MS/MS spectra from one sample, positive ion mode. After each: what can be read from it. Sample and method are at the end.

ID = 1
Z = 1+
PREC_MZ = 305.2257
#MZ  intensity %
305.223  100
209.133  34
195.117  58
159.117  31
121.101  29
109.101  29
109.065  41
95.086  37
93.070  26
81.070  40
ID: Low-mass fragments fit 159.117 C12H15+, 121.101 C9H13+, 109.101 C8H13+, 95.086 C7H11+, 93.070 C7H9+, 81.070 C6H9+. RT = 264 s

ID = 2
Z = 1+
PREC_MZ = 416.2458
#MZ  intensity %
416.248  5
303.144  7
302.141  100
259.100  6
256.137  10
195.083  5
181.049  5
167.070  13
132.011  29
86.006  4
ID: Formula candidates: C21H38NO5S+ (95% of fragment height). The first would be C21H37NO5S as [M+H]+. Under C21H38NO5S+: main product ions: 302.141 C14H24NO4S+, 259.100 C12H19O4S+, 256.137 C13H22NO2S+, 195.083 C11H15OS+, 181.049 C9H9O4+, 167.070 C9H11O3+, 132.011 C4H6NO2S+, 86.006 C3H4NS+. RT = 262 s

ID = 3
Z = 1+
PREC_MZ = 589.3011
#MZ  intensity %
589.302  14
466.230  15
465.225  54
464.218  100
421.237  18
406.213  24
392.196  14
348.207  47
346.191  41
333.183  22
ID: C33H41N4O6+; most likely C33H40N4O6 as [M+H]+. No structure assigned. Likely class: Tetrapyrroles and derivatives. (p = 0.85). RT = 262 s.
Annotated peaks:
- 333.183 C21H23N3O+•
- 346.191 C22H24N3O+
- 348.207 C22H26N3O+
- 392.196 C23H26N3O3+
- 406.213 C24H28N3O3+
- 464.218 C26H30N3O5+
- 465.225 C26H31N3O5+•
- 589.302 C33H41N4O6+ (precursor)
Candidates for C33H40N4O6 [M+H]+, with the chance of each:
- CC=C1C(=CC2=NC(=Cc3[nH]c(CC4NC(=O)C(CC)=C4C)c(C)c3CCC(=O)O)C(CCC(=O)O)=C2C)NC(=O)C1C (in silico), p=13%
- something else, p=87%

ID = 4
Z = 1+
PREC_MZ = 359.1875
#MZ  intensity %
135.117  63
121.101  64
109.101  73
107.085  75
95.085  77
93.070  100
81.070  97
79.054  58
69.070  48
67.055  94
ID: Low-mass fragments fit 135.117 C10H15+, 121.101 C9H13+, 109.101 C8H13+, 107.085 C8H11+, 95.085 C7H11+, 93.070 C7H9+, 81.070 C6H9+, 79.054 C6H7+, 69.070 C5H9+, 67.055 C5H7+. Formula candidates: C18H31O5S+ (100% of fragment height); C21H28ClN2O+ (96% of fragment height). RT = 271 s

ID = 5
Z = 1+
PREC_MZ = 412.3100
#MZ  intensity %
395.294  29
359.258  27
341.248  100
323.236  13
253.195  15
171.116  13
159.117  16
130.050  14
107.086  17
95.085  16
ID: Low-mass fragments fit 171.116 C13H15+, 159.117 C12H15+, 130.050 C5H8NO3+, 107.086 C8H11+, 95.085 C7H11+. RT = 275 s

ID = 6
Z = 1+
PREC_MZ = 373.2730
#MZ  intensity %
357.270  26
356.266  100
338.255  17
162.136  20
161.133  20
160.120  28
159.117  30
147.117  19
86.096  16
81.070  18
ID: Low-mass fragments fit 161.133 C12H17+, 159.117 C12H15+, 147.117 C11H15+, 86.096 C5H12N+, 81.070 C6H9+. Commonly read as 86.096 (leucine or isoleucine immonium), though other structures fit. RT = 271 s

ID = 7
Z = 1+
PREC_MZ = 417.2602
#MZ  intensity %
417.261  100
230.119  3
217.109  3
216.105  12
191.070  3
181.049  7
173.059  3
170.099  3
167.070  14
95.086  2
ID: Tentative composition C23H38NaO5+. (p = 0.54). RT = 275 s.
Annotated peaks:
- 95.086 C7H11+
- 167.070 C9H11O3+
- 173.059 C11H9O2+
- 181.049 C9H9O4+
- 191.070 C11H11O3+
- 417.261 C23H38NaO5+ (precursor)

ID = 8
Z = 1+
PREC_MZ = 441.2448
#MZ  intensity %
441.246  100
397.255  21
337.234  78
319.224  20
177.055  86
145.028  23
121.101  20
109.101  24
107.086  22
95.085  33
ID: C21H38NaO8+; most likely C21H38O8 as [M+Na]+. No structure assigned. (p = 0.77). RT = 272 s.
Annotated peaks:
- 95.085 C7H11+
- 107.086 C8H11+
- 109.101 C8H13+
- 121.101 C9H13+
- 145.028 C9H5O2+
- 177.055 C10H9O3+
- 319.224 C18H32NaO3+
- 337.234 C18H34NaO4+
- 397.255 C20H38NaO6+
- 441.246 C21H38NaO8+ (precursor)

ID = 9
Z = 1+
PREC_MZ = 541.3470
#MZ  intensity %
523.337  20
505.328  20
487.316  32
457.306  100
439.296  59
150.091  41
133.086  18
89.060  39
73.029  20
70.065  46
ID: Tentative composition C28H49N2O8+. (p = 0.59). RT = 268 s.
Annotated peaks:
- 70.065 C4H8N+
- 73.029 C3H5O2+
- 150.091 C9H12NO+
- 439.296 C27H39N2O3+
- 457.306 C27H41N2O4+
- 487.316 C28H43N2O5+
- 505.328 C28H45N2O6+
- 523.337 C28H47N2O7+

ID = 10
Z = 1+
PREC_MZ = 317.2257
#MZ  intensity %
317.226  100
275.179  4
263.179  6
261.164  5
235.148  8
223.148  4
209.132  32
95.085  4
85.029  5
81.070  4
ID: Tentative composition C24H29+. (p = 0.52). RT = 279 s.
Annotated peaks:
- 81.070 C6H9+
- 95.085 C7H11+
- 209.132 C16H17+
- 223.148 C17H19+
- 235.148 C18H19+
- 261.164 C20H21+
- 263.179 C20H23+
- 275.179 C21H23+
- 317.226 C24H29+ (precursor)

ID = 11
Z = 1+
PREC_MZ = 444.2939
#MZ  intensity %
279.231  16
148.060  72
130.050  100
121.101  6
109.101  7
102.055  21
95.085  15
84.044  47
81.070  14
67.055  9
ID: Tentatively 2-(17-carboxyheptadecanoylamino)pentanedioic acid, O=C(O)CCCCCCCCCCCCCCCCC(=O)NC(CCC(=O)O)C(=O)O or a related isomer (C23H41NO7, [M+H]+). Likely class: Carboxylic acids and derivatives. (p = 0.52). RT = 280 s.
Annotated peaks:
- 67.055 C5H7+
- 81.070 C6H9+
- 84.044 C4H6NO+
- 95.085 C7H11+
- 102.055 C4H8NO2+
- 109.101 C8H13+
- 121.101 C9H13+
- 130.050 C5H8NO3+
- 148.060 C5H10NO4+
- 279.231 C18H31O2+
Candidates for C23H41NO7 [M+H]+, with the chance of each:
- 2-(17-carboxyheptadecanoylamino)pentanedioic acid, O=C(O)CCCCCCCCCCCCCCCCC(=O)NC(CCC(=O)O)C(=O)O, p=17%
- O=C(O)CCC(NC(=O)CCCCCCCC1OC1CCCCCCCCO)C(=O)O (in silico), p=5%
- CCCCCCC(O)CC1OC1CCCCCCCC(=O)NC(CCC(=O)O)C(=O)O (in silico), p=4%
- something else, p=74%

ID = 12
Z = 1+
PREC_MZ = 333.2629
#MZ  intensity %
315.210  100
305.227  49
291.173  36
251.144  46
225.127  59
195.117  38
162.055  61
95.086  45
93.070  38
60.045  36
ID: Tentative composition C18H37O5+. Another ion of the same compound would help confirm this. RT = 263 s

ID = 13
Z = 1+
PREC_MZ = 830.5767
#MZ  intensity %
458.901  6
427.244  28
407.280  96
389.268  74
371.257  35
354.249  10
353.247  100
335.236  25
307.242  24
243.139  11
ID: Tentatively 3-Dehydrocholic acid, CC(CCC(=O)O)C1CCC2C3C(O)CC4CC(=O)CCC4(C)C3CC(O)C12C or a related isomer (C24H38O5, [2M+NH4]+). Another ion of the same compound would help confirm this. (p = 0.67). RT = 279 s.
Annotated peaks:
- 243.139 C16H19O2+
- 307.242 C23H31+
- 335.236 C24H31O+
- 353.247 C24H33O2+
- 371.257 C24H35O3+
- 389.268 C24H37O4+
- 407.280 C24H39O5+

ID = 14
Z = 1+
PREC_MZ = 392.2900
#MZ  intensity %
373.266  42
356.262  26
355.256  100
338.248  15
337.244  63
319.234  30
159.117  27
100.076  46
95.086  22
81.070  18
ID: Low-mass fragments fit 159.117 C12H15+, 100.076 C5H10NO+, 95.086 C7H11+, 81.070 C6H9+. RT = 277 s

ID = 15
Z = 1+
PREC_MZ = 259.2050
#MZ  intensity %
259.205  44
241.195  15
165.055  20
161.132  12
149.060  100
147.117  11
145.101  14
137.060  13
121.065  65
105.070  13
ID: Tentative composition C18H27O+. (p = 0.76). RT = 265 s.
Annotated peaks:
- 105.070 C8H9+
- 121.065 C8H9O+
- 145.101 C11H13+
- 147.117 C11H15+
- 161.132 C12H17+
- 241.195 C18H25+
- 259.205 C18H27O+ (precursor)

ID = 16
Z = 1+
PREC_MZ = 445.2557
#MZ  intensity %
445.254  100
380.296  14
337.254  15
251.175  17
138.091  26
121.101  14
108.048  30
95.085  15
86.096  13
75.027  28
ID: Low-mass fragments fit 138.091 C8H12NO+, 121.101 C9H13+, 95.085 C7H11+, 86.096 C5H12N+. Commonly read as 86.096 (leucine or isoleucine immonium), though other structures fit. RT = 263 s

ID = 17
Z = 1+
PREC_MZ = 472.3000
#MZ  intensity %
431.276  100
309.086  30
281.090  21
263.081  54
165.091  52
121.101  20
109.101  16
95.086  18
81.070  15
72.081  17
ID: Low-mass fragments fit 121.101 C9H13+, 109.101 C8H13+, 95.086 C7H11+, 81.070 C6H9+, 72.081 C4H10N+. RT = 273 s

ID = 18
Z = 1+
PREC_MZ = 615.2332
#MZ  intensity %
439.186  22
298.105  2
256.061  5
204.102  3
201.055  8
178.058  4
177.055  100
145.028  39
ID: Tentative composition C34H35N2O9+. (p = 0.78). RT = 262 s.
Annotated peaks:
- 145.028 C9H5O2+
- 177.055 C10H9O3+
- 201.055 C12H9O3+
- 256.061 C14H10NO4+
- 439.186 C24H27N2O6+

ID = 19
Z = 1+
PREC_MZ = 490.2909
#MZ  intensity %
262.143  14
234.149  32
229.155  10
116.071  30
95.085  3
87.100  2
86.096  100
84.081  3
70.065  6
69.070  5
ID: Tentative composition C26H40N3O6+. Likely class: Carboxylic acids and derivatives. (p = 0.86). RT = 273 s.
Annotated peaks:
- 69.070 C5H9+
- 70.065 C4H8N+
- 86.096 C5H12N+
- 116.071 C5H10NO2+
- 229.155 C11H21N2O3+
- 234.149 C14H20NO2+
- 262.143 C15H20NO3+

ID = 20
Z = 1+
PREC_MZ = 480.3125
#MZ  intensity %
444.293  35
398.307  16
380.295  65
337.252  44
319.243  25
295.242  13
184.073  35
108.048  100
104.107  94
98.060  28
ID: Mass differences fit 2 H2O to 444.293. Low-mass fragments fit 104.107 C5H14NO+, 98.060 C5H8NO+. Commonly read as 104.107 (choline), though other structures fit. Formula candidates: C27H46NO4S+ (90% of fragment height). RT = 262 s

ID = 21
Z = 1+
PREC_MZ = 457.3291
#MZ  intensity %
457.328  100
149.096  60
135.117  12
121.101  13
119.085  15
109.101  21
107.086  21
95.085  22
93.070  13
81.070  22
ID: Low-mass fragments fit 149.096 C10H13O+, 135.117 C10H15+, 121.101 C9H13+, 119.085 C9H11+, 109.101 C8H13+, 107.086 C8H11+, 95.085 C7H11+, 93.070 C7H9+, 81.070 C6H9+. Formula candidates: C29H45O4+ (96% of fragment height). RT = 267 s

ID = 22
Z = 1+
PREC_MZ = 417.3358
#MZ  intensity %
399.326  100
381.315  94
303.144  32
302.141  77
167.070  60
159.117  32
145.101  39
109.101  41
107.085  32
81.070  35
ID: Tentatively 5beta-Bufol, CC(CCCC(C)(O)CO)C1CCC2C3C(O)CC4CC(O)CCC4(C)C3CC(O)C12C or a related isomer (C27H48O5, [M+H-2H2O]+). Likely class: Steroids and steroid derivatives. (p = 0.68). RT = 266 s.
Annotated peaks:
- 81.070 C6H9+
- 107.085 C8H11+
- 109.101 C8H13+
- 145.101 C11H13+
- 159.117 C12H15+
- 167.070 C9H11O3+
- 381.315 C27H41O+
- 399.326 C27H43O2+

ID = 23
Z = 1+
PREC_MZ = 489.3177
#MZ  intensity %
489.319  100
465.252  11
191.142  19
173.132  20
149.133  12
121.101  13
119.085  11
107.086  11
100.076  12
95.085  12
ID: Low-mass fragments fit 173.132 C13H17+, 149.133 C11H17+, 121.101 C9H13+, 119.085 C9H11+, 107.086 C8H11+, 100.076 C5H10NO+, 95.085 C7H11+. RT = 276 s

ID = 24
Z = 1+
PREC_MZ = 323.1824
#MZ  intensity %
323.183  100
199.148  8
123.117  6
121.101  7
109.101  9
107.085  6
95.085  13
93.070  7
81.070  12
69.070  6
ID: Tentative composition C16H28NaO5+. Another ion of the same compound would help confirm this. (p = 0.70). RT = 278 s.
Annotated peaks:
- 69.070 C5H9+
- 81.070 C6H9+
- 93.070 C7H9+
- 95.085 C7H11+
- 107.085 C8H11+
- 109.101 C8H13+
- 121.101 C9H13+
- 123.117 C9H15+
- 199.148 C15H19+
- 323.183 C16H28NaO5+ (precursor)

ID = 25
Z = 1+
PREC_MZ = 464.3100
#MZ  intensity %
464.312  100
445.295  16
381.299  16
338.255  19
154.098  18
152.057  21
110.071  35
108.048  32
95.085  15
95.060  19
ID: Tentative composition C25H42N3O5+. A better scan would help confirm this. (p = 0.73). RT = 261 s.
Annotated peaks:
- 95.060 C5H7N2+
- 95.085 C7H11+
- 110.071 C5H8N3+
- 154.098 C7H12N3O+
- 338.255 C19H34N2O3+•
- 445.295 C25H39N3O4+•
- 464.312 C25H42N3O5+ (precursor)

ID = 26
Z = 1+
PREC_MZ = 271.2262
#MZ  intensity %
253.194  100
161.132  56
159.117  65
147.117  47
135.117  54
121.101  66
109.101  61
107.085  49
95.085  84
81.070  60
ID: Composition C16H31O3+; not identified further. A better scan would help confirm this. (p = 0.97). RT = 274 s.
Annotated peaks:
- 81.070 C6H9+
- 95.085 C7H11+
- 107.085 C8H11+
- 109.101 C8H13+
- 121.101 C9H13+
- 135.117 C10H15+
- 147.117 C11H15+

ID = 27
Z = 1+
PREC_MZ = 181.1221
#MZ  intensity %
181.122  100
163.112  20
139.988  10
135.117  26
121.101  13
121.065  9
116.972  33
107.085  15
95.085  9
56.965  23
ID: [M+H]+ of C11H16O2, probably Dihydroactinidiolide, CC1(C)CCCC2(C)OC(=O)C=C12. (p = 0.85). RT = 266 s.
Annotated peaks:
- 95.085 C7H11+
- 107.085 C8H11+
- 121.065 C8H9O+
- 121.101 C9H13+
- 135.117 C10H15+
- 163.112 C11H15O+
- 181.122 C11H17O2+ (precursor)
Candidates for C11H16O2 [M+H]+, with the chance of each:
- Dihydroactinidiolide, CC1(C)CCCC2(C)OC(=O)C=C12, p=85%
- something else, p=15%

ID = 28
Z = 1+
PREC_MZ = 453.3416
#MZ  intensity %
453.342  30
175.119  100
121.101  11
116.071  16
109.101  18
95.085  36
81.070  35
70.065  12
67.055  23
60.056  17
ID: Formula candidates: C24H45N4O4+ (100% of fragment height). The first would be C24H44N4O4 as [M+H]+. Under C24H45N4O4+: fragment formulas: 175.119 C6H15N4O2+, 121.101 C9H13+, 116.071 C5H10NO2+, 109.101 C8H13+, 95.085 C7H11+, 81.070 C6H9+, 70.065 C4H8N+, 67.055 C5H7+. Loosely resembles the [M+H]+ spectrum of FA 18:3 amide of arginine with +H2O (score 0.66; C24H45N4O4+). RT = 265 s

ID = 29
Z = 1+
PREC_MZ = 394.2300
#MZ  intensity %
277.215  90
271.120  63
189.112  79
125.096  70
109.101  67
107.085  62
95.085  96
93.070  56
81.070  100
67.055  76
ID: Low-mass fragments fit 125.096 C8H13O+, 109.101 C8H13+, 107.085 C8H11+, 95.085 C7H11+, 93.070 C7H9+, 81.070 C6H9+, 67.055 C5H7+. RT = 266 s

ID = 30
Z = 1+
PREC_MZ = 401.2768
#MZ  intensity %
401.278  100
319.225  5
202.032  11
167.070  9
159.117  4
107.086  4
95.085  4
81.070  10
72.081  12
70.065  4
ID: C22H38N2NaO3+; most likely C22H38N2O3 as [M+Na]+. No structure assigned. Another ion of the same compound would help confirm this. (p = 0.81). RT = 277 s.
Annotated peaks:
- 70.065 C4H8N+
- 72.081 C4H10N+
- 81.070 C6H9+
- 95.085 C7H11+
- 107.086 C8H11+
- 159.117 C12H15+
- 167.070 C9H11O3+
- 319.225 C18H32NaO3+
- 401.278 C22H38N2NaO3+ (precursor)

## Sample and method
Organism or sample type: Homo sapiens
Mass spectrometer: Q Exactive
Preparation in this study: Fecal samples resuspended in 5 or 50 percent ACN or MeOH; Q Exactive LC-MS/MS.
This injection: extract: 50% methanol; material: feces
Study: Fecal characterization test dataset
Repository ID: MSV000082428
